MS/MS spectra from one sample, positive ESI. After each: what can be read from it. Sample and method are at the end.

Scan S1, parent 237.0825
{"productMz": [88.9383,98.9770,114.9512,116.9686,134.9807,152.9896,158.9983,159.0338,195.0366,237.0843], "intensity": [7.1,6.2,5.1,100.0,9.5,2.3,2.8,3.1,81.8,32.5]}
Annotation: Reads as calcium adduct ion (CaC8H21O3S+). (p = 0.93). RT 1.1 min.

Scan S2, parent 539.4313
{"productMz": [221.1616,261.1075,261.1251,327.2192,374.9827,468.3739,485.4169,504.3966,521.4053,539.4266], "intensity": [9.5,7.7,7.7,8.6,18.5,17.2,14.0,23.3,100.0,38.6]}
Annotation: Best ion formula, uncertain: C32H59O6+. This scan alone may not settle the call. RT 1.3 min.

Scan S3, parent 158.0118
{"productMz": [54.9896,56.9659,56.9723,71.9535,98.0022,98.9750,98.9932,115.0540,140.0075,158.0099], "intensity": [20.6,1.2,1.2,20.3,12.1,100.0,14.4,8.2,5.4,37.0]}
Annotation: Reads as inorganic or metal-containing ion. (p = 0.80). RT 1.2 min.

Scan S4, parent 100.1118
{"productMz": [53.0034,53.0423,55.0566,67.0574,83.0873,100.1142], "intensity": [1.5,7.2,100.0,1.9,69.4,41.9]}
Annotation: Ion formula C6H14N+; adduct and structure open. RT 1.2 min.

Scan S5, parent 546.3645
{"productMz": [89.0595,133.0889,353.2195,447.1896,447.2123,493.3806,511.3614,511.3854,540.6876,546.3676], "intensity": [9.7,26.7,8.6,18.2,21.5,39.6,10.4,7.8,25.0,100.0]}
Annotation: Fragments with one fitting formula: 89.0595 C4H9O2+. Formula: undetermined. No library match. RT 0.9 min.

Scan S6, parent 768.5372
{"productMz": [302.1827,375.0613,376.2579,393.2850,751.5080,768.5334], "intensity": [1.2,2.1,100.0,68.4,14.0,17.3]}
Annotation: Best ion formula, uncertain: C42H70N7O6+. Another ion of the same compound would help confirm this. (p = 0.70). RT 0.6 min.

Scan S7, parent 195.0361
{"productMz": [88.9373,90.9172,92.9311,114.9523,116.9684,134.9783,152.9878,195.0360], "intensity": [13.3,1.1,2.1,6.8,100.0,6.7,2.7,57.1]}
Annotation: Reads as inorganic or metal-containing ion. (p = 0.80). RT 1.0 min.

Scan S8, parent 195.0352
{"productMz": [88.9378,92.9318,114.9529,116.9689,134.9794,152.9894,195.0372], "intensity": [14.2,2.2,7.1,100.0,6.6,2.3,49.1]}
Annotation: Reads as inorganic or metal-containing ion. (p = 0.80). RT 2.0 min.

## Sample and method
Source: Homo sapiens
Sample metadata: clinical group: bipolar disorder (type I); material: fasted plasma; method: positive mode QTOF
Dataset: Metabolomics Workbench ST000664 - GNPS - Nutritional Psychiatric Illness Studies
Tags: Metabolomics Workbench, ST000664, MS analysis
